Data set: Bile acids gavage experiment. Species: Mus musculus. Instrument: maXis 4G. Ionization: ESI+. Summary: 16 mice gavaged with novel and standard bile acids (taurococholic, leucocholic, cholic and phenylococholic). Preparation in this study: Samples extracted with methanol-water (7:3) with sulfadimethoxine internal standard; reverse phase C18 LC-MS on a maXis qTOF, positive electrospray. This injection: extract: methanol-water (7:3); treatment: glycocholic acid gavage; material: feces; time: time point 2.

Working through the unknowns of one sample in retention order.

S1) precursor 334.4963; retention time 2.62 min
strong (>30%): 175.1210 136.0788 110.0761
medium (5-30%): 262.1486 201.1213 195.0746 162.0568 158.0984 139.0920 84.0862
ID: Not annotated.

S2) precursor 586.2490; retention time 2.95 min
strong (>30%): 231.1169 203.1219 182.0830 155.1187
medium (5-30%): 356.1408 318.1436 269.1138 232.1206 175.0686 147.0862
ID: Fragments with one fitting formula: 155.1187 C8H15N2O+.

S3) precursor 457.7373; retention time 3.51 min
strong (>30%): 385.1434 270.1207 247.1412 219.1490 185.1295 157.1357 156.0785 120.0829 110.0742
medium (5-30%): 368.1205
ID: Not annotated.

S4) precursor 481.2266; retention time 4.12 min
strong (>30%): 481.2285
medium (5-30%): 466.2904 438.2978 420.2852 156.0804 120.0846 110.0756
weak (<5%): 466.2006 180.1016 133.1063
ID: Composition C25H34N2NaO6+; not identified further. This ion alone may not settle the call.

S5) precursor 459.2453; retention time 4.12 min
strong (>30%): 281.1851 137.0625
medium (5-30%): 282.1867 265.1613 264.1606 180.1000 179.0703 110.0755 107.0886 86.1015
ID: Likely formula C25H34N2O6 ([M+H]+, ion C25H35N2O6+).

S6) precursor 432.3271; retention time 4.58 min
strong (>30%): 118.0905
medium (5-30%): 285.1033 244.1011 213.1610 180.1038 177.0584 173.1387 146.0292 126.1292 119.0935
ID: Fragments with one fitting formula: 173.1387 C7H17N4O+.

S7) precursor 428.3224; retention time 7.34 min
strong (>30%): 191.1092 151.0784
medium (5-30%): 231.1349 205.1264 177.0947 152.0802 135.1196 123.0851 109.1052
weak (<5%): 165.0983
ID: Tentative composition C28H43O3+. The selected precursor is its M+1 isotope peak.

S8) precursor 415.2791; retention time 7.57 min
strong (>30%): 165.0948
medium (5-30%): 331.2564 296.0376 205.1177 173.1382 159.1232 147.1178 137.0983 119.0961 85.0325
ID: Fragments with one fitting formula: 159.1232 C6H15N4O+, 147.1178 C11H15+.
